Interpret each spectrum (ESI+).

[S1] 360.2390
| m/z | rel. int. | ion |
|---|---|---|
| 60.0449 | 45 | C2H6NO+ |
| 79.9210 | 5 |  |
| 87.8759 | 4 |  |
| 88.0394 | 11 | C3H6NO2+ |
| 95.0855 | 12 | C7H11+ |
| 106.0500 | 100 | C3H8NO3+ |
| 109.1013 | 15 | C8H13+ |
| 123.1170 | 5 | C9H15+ |
| 125.0964 | 7 | C8H13O+ |
| 140.9660 | 5 |  |
| 155.1061 | 7 | C9H15O2+ |
| 185.0808 | 6 | C9H13O4+ (loss of C9H21NO2) |
| 189.1127 | 8 | C9H17O4+ (loss of C9H17NO2) |
| 219.0077 | 5 |  |
| 325.2014 | 12 | C18H29O5+ (loss of H2O + NH3) |
| 343.2138 | 7 |  |
-> Likely formula C18H33NO6 ([M+H]+, ion C18H34NO6+). Retention time: 4.9 min.
Candidates for C18H33NO6 [M+H]+, with the chance of each: O=C(O)CCCCCCCCCCCCCC(=O)NC(CO)C(=O)O (in silico), p=0.19; none of these, p=0.81

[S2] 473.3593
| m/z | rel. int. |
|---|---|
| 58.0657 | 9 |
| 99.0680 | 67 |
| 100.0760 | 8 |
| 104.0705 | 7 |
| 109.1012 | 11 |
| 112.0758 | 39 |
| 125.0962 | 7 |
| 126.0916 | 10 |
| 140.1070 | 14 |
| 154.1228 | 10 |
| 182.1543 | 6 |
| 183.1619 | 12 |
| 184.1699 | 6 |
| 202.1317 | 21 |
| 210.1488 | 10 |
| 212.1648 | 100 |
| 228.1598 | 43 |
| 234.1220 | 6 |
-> Formula candidates: C25H49N2O6+ (score 0.39, explains 93%). By mass alone: 154.1228 C9H16NO+, 140.1070 C8H14NO+, 126.0916 C7H12NO+, 125.0962 C8H13O+, 112.0758 C6H10NO+, 109.1012 C8H13+, 104.0705 C4H10NO2+, 100.0760 C5H10NO+. Retention time: 5.0 min.

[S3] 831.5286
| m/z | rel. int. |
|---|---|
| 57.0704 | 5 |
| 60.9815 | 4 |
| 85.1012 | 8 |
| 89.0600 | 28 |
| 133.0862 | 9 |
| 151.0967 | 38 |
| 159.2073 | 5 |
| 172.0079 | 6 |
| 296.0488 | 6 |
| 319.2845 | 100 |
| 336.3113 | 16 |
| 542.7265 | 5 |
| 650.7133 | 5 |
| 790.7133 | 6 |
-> By mass alone: 151.0967 C6H15O4+, 133.0862 C6H13O3+, 89.0600 C4H9O2+, 85.1012 C6H13+. Possible markers: 89.0600 (polyethylene glycol unit). Retention time: 5.1 min.

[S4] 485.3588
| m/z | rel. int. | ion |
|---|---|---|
| 53.0361 | 3 |  |
| 78.0834 | 3 |  |
| 85.1010 | 3 |  |
| 95.0859 | 4 | C7H11+ |
| 111.9218 | 4 |  |
| 190.1125 | 4 |  |
| 308.2950 | 100 | C20H38NO+ (loss of C6H11NO5) |
| 313.2736 | 19 | C19H37O3+ (loss of C7H12N2O3) |
| 322.3113 | 6 | C21H40NO+ (loss of C5H9NO5) |
| 352.3212 | 51 | C22H42NO2+ (loss of C4H7NO4) |
-> Ion formula probably C26H49N2O6+. Retention time: 5.2 min.
Candidates for C26H48N2O6 [M+H]+, with the chance of each: CCCCCCCCC=CCCCCCCCC(=O)N(CCO)CCN(CC(=O)O)CC(=O)O, p=0.19; CCCCCCCCC=CCCCCCCCC(=O)NCCN(CCOCC(=O)O)CC(=O)O, p=0.05; none of these, p=0.76

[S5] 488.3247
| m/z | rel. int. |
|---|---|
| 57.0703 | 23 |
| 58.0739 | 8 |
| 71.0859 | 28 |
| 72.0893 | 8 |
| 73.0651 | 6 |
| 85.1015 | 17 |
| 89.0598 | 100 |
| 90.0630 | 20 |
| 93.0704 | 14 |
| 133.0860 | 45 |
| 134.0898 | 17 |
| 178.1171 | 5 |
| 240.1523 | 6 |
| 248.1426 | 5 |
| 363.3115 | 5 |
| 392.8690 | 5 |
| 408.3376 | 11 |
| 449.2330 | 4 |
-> By mass alone: 133.0860 C6H13O3+, 93.0704 C7H9+, 89.0598 C4H9O2+, 85.1015 C6H13+, 73.0651 C4H9O+, 71.0859 C5H11+, 57.0703 C4H9+. Possible markers: 133.0860 (polyethylene glycol unit), 89.0598 (polyethylene glycol unit). Retention time: 5.2 min.

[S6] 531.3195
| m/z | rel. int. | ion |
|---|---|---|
| 52.9860 | 3 |  |
| 57.0704 | 29 | C4H9+ |
| 66.0896 | 4 |  |
| 71.0859 | 29 | C5H11+ |
| 73.0650 | 10 | C4H9O+ |
| 85.1014 | 17 | C6H13+ |
| 89.0598 | 100 | C4H9O2+ |
| 97.1010 | 6 | C7H13+ |
| 133.0861 | 41 | C6H13O3+ |
| 143.8144 | 4 |  |
| 225.1676 | 4 | C14H25S+ |
| 283.1760 | 4 | C12H27O7+ |
| 313.3233 | 9 |  |
| 313.3548 | 8 |  |
-> [M+H]+ of C24H50O10S; probably CCCCCCCCCCCCOCCOCCOCCOCCOCCOCCOS(=O)(=O)O or a near isomer. Retention time: 5.3 min.
Candidates for C24H50O10S [M+H]+, with the chance of each: CCCCCCCCCCCCOCCOCCOCCOCCOCCOCCOS(=O)(=O)O, p=0.71; none of these, p=0.29

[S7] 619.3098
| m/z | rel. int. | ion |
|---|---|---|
| 57.0681 | 4 |  |
| 57.0704 | 29 | C4H9+ |
| 71.0826 | 4 |  |
| 71.0858 | 23 | C5H11+ |
| 73.0653 | 7 | C4H9O+ |
| 85.1014 | 16 | C6H13+ |
| 87.0443 | 6 | C4H7O2+ |
| 89.0599 | 100 | C4H9O2+ |
| 133.0863 | 38 | C6H13O3+ |
| 177.1125 | 10 | C8H17O4+ |
| 212.8394 | 6 |  |
-> Ion formula probably C28H52KO12+. Another ion of the same compound would help confirm this. Retention time: 5.3 min.

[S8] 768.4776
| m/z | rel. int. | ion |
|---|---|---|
| 57.0704 | 25 | C4H9+ |
| 67.0758 | 3 |  |
| 71.0859 | 28 | C5H11+ |
| 73.0653 | 10 | C4H9O+ |
| 85.1017 | 15 | C6H13+ |
| 87.0444 | 7 | C4H7O2+ |
| 89.0598 | 100 | C4H9O2+ |
| 99.0367 | 4 |  |
| 117.0908 | 5 | C6H13O2+ |
| 133.0861 | 42 | C6H13O3+ |
| 177.1126 | 12 | C8H17O4+ |
| 257.2482 | 8 | C16H33O2+ |
| 269.9778 | 5 |  |
| 309.3170 | 4 |  |
| 313.3213 | 10 |  |
| 313.3556 | 9 |  |
| 346.0510 | 4 |  |
| 409.9308 | 5 |  |
-> Ion formula probably C34H74NO15S+. Retention time: 5.4 min.
Candidates for C34H70O15S [M+NH4]+, with the chance of each: CCCCCCCCCCCCOCCOCCOCCOCCOCCOCCOCCOCCOCCOCCOCCOS(=O)(=O)O, p=0.49; none of these, p=0.51

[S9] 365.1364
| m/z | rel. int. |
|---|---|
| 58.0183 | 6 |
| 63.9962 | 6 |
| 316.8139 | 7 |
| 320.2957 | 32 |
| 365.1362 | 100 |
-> Ion formula probably C20H22NaO5+. Another ion of the same compound would help confirm this. Retention time: 5.4 min.

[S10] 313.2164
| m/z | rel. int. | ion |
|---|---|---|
| 55.0547 | 5 | C4H7+ |
| 57.0705 | 7 | C4H9+ |
| 67.0547 | 7 | C5H7+ |
| 71.0858 | 8 | C5H11+ |
| 81.0701 | 34 | C6H9+ |
| 83.0858 | 7 | C6H11+ |
| 93.0699 | 6 | C7H9+ |
| 95.0855 | 9 | C7H11+ |
| 98.9474 | 6 |  |
| 107.0857 | 7 | C8H11+ |
| 133.1017 | 5 | C10H13+ (loss of C11H16O2) |
| 268.2634 | 35 |  |
| 295.2282 | 7 |  |
| 313.2161 | 100 | C21H29O2+ precursor |
-> Ion formula probably C21H29O2+. Retention time: 5.4 min.

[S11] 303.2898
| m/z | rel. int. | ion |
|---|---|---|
| 57.0704 | 41 | C4H9+ |
| 71.0859 | 42 | C5H11+ |
| 83.0539 | 5 |  |
| 85.1013 | 21 | C6H13+ |
| 89.0598 | 100 |  |
| 90.9708 | 5 |  |
| 107.0704 | 61 | C4H11O3+ (loss of C14H28) |
| 135.0755 | 6 |  |
| 172.8163 | 5 |  |
| 193.9021 | 5 |  |
-> Tentatively 2-(2-tetradecoxyethoxy)ethanol, CCCCCCCCCCCCCCOCCOCCO or a related isomer (C18H38O3, [M+H]+). Retention time: 5.7 min.
Candidates for C18H38O3 [M+H]+, with the chance of each: 2-(2-tetradecoxyethoxy)ethanol, CCCCCCCCCCCCCCOCCOCCO, p=0.35; none of these, p=0.65

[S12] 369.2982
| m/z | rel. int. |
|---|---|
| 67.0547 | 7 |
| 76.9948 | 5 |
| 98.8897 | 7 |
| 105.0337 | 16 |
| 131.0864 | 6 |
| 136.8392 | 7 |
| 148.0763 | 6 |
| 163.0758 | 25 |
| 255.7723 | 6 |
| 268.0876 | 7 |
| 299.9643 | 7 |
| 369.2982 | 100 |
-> Composition C20H42NaO4+; not identified further. Another ion of the same compound would help confirm this. Retention time: 5.8 min.

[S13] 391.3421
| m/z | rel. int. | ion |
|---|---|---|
| 57.0704 | 31 | C4H9+ |
| 69.0703 | 4 |  |
| 71.0859 | 31 | C5H11+ |
| 73.0653 | 4 |  |
| 83.0856 | 3 |  |
| 85.1014 | 19 | C6H13+ |
| 89.0599 | 100 |  |
| 97.1014 | 3 |  |
| 107.0704 | 6 | C4H11O3+ |
| 111.1173 | 2 |  |
| 133.0861 | 31 |  |
| 149.0236 | 4 |  |
| 151.0972 | 7 | C6H15O4+ |
| 177.1127 | 6 |  |
| 195.1228 | 16 | C8H19O5+ (loss of C14H28) |
| 391.3425 | 4 | C22H47O5+ precursor |
-> Tentatively 2-[2-[2-(2-tetradecoxyethoxy)ethoxy]ethoxy]ethanol, CCCCCCCCCCCCCCOCCOCCOCCOCCO or a related isomer (C22H46O5, [M+H]+). Retention time: 5.9 min.
Candidates for C22H46O5 [M+H]+, with the chance of each: 2-[2-[2-(2-tetradecoxyethoxy)ethoxy]ethoxy]ethanol, CCCCCCCCCCCCCCOCCOCCOCCOCCO, p=0.65; none of these, p=0.35

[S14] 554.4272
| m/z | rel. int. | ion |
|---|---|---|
| 63.0365 | 4 |  |
| 89.0597 | 8 | C4H9O2+ |
| 123.8824 | 5 |  |
| 154.8382 | 5 |  |
| 255.2319 | 100 | C16H31O2+ |
| 311.6935 | 6 |  |
| 313.2798 | 19 |  |
| 336.2408 | 6 |  |
| 367.0833 | 6 |  |
| 444.7947 | 6 |  |
-> Tentatively CCCCCCCCCCCCCC(=O)OCCOCCOCCOCCOCCOCCOCCO or a related isomer (C28H56O9, [M+NH4]+). A better scan would help confirm this. Retention time: 6.2 min.
Candidates for C28H56O9 [M+NH4]+, with the chance of each: CCCCCCCCCCCCCC(=O)OCCOCCOCCOCCOCCOCCOCCO, p=0.70; none of these, p=0.30

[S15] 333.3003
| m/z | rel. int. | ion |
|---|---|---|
| 57.0704 | 23 | C4H9+ |
| 59.0496 | 2 |  |
| 69.0702 | 4 | C5H9+ |
| 71.0859 | 27 | C5H11+ |
| 80.0992 | 3 |  |
| 85.1014 | 10 | C6H13+ |
| 89.0599 | 100 |  |
| 107.0700 | 4 | C4H11O3+ |
| 119.9412 | 3 |  |
| 133.0865 | 15 |  |
| 151.0968 | 20 | C6H15O4+ (loss of C13H26) |
| 221.7696 | 3 |  |
| 226.9472 | 3 |  |
| 253.8426 | 3 |  |
-> Tentatively 2-[2-(2-tridecoxyethoxy)ethoxy]ethanol, CCCCCCCCCCCCCOCCOCCOCCO or a related isomer (C19H40O4, [M+H]+). Retention time: 6.3 min.
Candidates for C19H40O4 [M+H]+, with the chance of each: 2-[2-(2-tridecoxyethoxy)ethoxy]ethanol, CCCCCCCCCCCCCOCCOCCOCCO, p=0.64; 2-[2-[2-(11-methyldodecoxy)ethoxy]ethoxy]ethanol, CC(C)CCCCCCCCCCOCCOCCOCCO, p=0.04; none of these, p=0.32

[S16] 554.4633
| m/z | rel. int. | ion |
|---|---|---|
| 57.0704 | 19 | C4H9+ |
| 71.0859 | 26 | C5H11+ |
| 83.0858 | 6 | C6H11+ |
| 85.1016 | 17 | C6H13+ |
| 89.0599 | 100 |  |
| 91.8940 | 7 |  |
| 133.0857 | 52 |  |
| 133.8241 | 5 |  |
| 246.9228 | 8 |  |
| 508.9634 | 6 |  |
| 511.6205 | 6 |  |
-> Tentatively CCCCCCCCCCCCCCCOCCOCCOCCOCCOCCOCCOCCO or a related isomer (C29H60O8, [M+NH4]+). Class: Organooxygen compounds. Retention time: 6.8 min.
Candidates for C29H60O8 [M+NH4]+, with the chance of each: CCCCCCCCCCCCCCCOCCOCCOCCOCCOCCOCCOCCO, p=0.61; none of these, p=0.39

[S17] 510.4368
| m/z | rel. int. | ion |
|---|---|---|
| 57.0704 | 20 | C4H9+ |
| 60.9364 | 4 |  |
| 65.9135 | 6 |  |
| 71.0859 | 27 | C5H11+ |
| 73.0653 | 5 | C4H9O+ |
| 82.9869 | 5 |  |
| 85.1014 | 11 | C6H13+ |
| 89.0599 | 100 |  |
| 109.1091 | 4 |  |
| 131.1198 | 5 |  |
| 133.0861 | 44 |  |
| 150.1699 | 6 |  |
| 173.9093 | 4 |  |
| 177.1127 | 7 |  |
| 196.8454 | 5 |  |
| 294.9424 | 5 |  |
| 299.2946 | 5 |  |
| 322.2480 | 5 |  |
-> Tentatively CCCCCCCCCCCCCCCOCCOCCOCCOCCOCCOCCO or a related isomer (C27H56O7, [M+NH4]+). Retention time: 6.8 min.
Candidates for C27H56O7 [M+NH4]+, with the chance of each: CCCCCCCCCCCCCCCOCCOCCOCCOCCOCCOCCO, p=0.63; none of these, p=0.37

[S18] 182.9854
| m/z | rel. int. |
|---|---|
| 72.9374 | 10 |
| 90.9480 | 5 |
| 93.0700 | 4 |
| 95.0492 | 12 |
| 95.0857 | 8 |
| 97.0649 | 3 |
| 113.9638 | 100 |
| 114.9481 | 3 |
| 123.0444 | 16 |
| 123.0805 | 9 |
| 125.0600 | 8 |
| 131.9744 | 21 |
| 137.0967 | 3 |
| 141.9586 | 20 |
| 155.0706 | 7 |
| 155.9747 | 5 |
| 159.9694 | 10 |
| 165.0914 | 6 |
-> Reads as iron adduct ion (FeC5H7N2O2+). Retention time: 10.7 min.

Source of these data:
Organism or sample type: Homo sapiens
Mass spectrometer: Q Exactive
Run details: material: skin swab
Title: Pharm vs Control Skin study
Keywords: Skin, Metabolomics, Drugs
Accession: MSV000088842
